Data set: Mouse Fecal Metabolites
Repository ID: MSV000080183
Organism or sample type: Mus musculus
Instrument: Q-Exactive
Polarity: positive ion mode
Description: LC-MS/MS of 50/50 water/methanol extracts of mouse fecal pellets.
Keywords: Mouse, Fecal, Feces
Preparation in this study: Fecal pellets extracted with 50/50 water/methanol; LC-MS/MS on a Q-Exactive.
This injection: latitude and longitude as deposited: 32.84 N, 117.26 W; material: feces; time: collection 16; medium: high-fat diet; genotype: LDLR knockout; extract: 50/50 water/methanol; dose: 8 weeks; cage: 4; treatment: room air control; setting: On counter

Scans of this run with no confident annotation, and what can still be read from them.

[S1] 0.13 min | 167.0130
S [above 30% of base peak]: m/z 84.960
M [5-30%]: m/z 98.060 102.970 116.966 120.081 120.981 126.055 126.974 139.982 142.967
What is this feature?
Reads as inorganic or metal-containing ion. This scan alone may not settle the call.

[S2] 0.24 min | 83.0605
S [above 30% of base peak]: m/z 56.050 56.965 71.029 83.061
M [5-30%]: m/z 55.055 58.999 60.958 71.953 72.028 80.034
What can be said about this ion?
Ion formula C4H7N2+; adduct and structure open. This scan alone may not settle the call.

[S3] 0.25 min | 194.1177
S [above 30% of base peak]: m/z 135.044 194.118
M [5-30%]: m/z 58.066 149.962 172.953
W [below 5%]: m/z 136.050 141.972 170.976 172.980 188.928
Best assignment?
Ion formula probably C11H16NO2+.
Structure candidates for C11H16NO2 [M]+, most likely first: (3-carboxyphenyl)methyl-trimethylazanium, C[N+](C)(C)Cc1cccc(C(=O)O)c1: 31% | (4-carboxyphenyl)methyl-trimethylazanium, C[N+](C)(C)Cc1ccc(C(=O)O)cc1: 5% | none of these: 64%
Assigned peaks: 58.066: C3H8N+ (C8H8O2 lost) | 135.044: C8H7O2+ (C3H9N lost) | 194.118: precursor

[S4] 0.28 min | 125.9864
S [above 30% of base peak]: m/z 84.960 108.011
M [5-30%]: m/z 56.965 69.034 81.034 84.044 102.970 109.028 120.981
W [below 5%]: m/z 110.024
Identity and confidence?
Probably not a sample metabolite as such: calcium adduct ion, CaC3H4NO2+.

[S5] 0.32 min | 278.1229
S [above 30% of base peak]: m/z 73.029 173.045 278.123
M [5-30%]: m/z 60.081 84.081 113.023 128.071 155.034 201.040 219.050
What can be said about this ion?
Ion formula probably C11H20NO7+.
Structure candidates for C11H20NO7 [M]+, most likely first: C[N+](C)(C)CCOC(=O)CC(O)(CC(=O)O)C(=O)O: 30% | C[N+](C)(C)CCOC(=O)C(O)(CC(=O)O)CC(=O)O: 11% | C[N+](C)(C)CCOC(=O)CC(C(=O)O)C(O)C(=O)O: 11% | C[N+](C)(C)CCOC(=O)C(O)C(CC(=O)O)C(=O)O: 7% | none of these: 41%
Assigned peaks: 60.081: C3H10N+ | 73.029: C3H5O2+ | 84.081: C5H10N+ (C6H10O7 lost) | 113.023: C5H5O3+ (C6H15NO4 lost) | 128.071: C6H10NO2+ (C5H10O5 lost) | 173.045: C7H9O5+ (C4H11NO2 lost) | 201.040: C8H9O6+ (C3H11NO lost) | 219.050: C8H11O7+ (C3H9N lost) | 278.123: precursor

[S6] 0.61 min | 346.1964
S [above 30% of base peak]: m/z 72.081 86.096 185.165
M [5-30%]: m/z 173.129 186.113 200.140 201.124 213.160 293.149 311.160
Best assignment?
Likely formula C15H27N3O6 ([M+H]+, ion C15H28N3O6+).
Structure candidates for C15H27N3O6 [M+H]+, most likely first: Val-Leu-Asp, CC(C)CC(NC(=O)C(N)C(C)C)C(=O)NC(CC(=O)O)C(=O)O: 11% | Val-Ile-Asp, CCC(C)C(NC(=O)C(N)C(C)C)C(=O)NC(CC(=O)O)C(=O)O: 5% | Leu-Val-Asp, CC(C)CC(N)C(=O)NC(C(=O)NC(CC(=O)O)C(=O)O)C(C)C: 3% | none of these: 81%
Assigned peaks: 72.081: C4H10N+ | 86.096: C5H12N+ | 173.129: C8H17N2O2+ (C7H11NO4 lost) | 185.165: C10H21N2O+ (C5H7NO5 lost) | 186.113: C9H16NO3+ (C6H12N2O3 lost) | 200.140: C9H18N3O2+ (C6H10O4 lost) | 201.124: C9H17N2O3+ (C6H11NO3 lost) | 213.160: C11H21N2O2+ (C4H7NO4 lost) | 293.149: C15H21N2O4+ (2 H2O + NH3 lost) | 311.160: C15H23N2O5+ (H2O + NH3 lost)

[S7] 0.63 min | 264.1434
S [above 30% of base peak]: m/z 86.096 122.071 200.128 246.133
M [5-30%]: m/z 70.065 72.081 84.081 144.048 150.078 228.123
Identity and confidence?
Ion formula probably C11H22NO6+.
Assigned peaks: 70.065: C4H8N+ (C7H14O6 lost) | 72.081: C4H10N+ (C7H12O6 lost) | 84.081: C5H10N+ (C6H12O6 lost) | 86.096: C5H12N+ (C6H10O6 lost) | 200.128: C10H18NO3+ (CH2O2 + H2O lost) | 228.123: C11H18NO4+ (2 H2O lost) | 246.133: C11H20NO5+ (H2O lost)

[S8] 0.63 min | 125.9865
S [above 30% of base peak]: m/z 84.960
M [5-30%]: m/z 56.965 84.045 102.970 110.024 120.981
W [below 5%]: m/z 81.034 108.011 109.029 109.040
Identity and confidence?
Probably not a sample metabolite as such: calcium adduct ion, CaC3H4NO2+.

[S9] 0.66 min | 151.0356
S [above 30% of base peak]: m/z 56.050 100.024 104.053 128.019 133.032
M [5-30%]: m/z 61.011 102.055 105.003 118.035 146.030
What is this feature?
Probably not a sample metabolite as such: magnesium adduct ion, MgC5H7N2O2+. This scan alone may not settle the call.

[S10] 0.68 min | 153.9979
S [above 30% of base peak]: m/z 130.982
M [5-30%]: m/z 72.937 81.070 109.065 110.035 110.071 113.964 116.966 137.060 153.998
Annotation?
Reads as inorganic or metal-containing ion.

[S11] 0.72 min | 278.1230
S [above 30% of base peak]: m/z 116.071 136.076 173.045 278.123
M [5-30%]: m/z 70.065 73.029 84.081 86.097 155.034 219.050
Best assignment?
Ion formula probably C11H20NO7+.
Assigned peaks: 70.065: C4H8N+ | 73.029: C3H5O2+ | 84.081: C5H10N+ (C6H10O7 lost) | 86.097: C5H12N+ (C6H8O7 lost) | 116.071: C5H10NO2+ (C6H10O5 lost) | 136.076: C8H10NO+ (C3H10O6 lost) | 173.045: C7H9O5+ (C4H11NO2 lost) | 219.050: C8H11O7+ (C3H9N lost) | 278.123: precursor

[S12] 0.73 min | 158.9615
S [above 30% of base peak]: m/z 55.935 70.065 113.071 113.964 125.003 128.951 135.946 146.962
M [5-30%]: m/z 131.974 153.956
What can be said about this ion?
Probably not a sample metabolite as such: iron adduct ion, FeC3H5NO3+. This scan alone may not settle the call.

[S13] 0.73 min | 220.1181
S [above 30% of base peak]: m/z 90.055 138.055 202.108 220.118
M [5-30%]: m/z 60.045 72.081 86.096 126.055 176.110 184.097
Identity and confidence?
[M+H]+ of C9H17NO5, probably pantothenic acid, CC(C)(CO)C(O)C(=O)NCCC(=O)O.
Structure candidates for C9H17NO5 [M+H]+, most likely first: pantothenic acid, CC(C)(CO)C(O)C(=O)NCCC(=O)O: 81% | CC(C)(CO)C(O)C(=O)OCCC(N)=O: 6% | none of these: 13%
Assigned peaks: 60.045: C2H6NO+ (C7H12O4 lost) | 72.081: C4H10N+ (C5H8O5 lost) | 86.096: C5H12N+ (C4H6O5 lost) | 90.055: C3H8NO2+ (C6H10O3 lost) | 126.055: C6H8NO2+ (C3H10O3 lost) | 138.055: C7H8NO2+ (C2H10O3 lost) | 184.097: C9H14NO3+ (2 H2O lost) | 202.108: C9H16NO4+ (H2O lost) | 220.118: precursor

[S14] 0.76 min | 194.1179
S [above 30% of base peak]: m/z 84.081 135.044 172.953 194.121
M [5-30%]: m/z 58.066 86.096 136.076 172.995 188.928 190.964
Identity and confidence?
Losses from the precursor: C3H9N to 135.044. Small ions: 136.076 C8H10NO+, 86.096 C5H12N+, 84.081 C5H10N+, 58.066 C3H8N+. Commonly read as 136.076 (tyrosine immonium), 86.096 (leucine or isoleucine immonium), 84.081 (lysine or pipecolate immonium), though other structures fit.

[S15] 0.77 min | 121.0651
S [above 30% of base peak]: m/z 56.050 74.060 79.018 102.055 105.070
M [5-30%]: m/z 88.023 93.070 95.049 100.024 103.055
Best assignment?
Ion formula probably C8H9O+.
